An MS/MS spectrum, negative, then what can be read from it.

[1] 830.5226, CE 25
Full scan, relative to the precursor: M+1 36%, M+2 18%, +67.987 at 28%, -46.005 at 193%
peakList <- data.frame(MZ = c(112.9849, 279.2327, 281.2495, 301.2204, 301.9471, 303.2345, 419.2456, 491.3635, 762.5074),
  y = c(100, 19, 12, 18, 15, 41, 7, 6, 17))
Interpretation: Ion formula probably C43H77NO12P-. Another ion of the same compound would help confirm this. Observed at 9.0 min.

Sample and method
Source: Homo sapiens
MS platform: ABI Sciex 6600 TripleTOF
Material: Cultured cells
Strain: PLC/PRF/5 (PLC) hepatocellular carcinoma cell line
Genotype: wild type
Sample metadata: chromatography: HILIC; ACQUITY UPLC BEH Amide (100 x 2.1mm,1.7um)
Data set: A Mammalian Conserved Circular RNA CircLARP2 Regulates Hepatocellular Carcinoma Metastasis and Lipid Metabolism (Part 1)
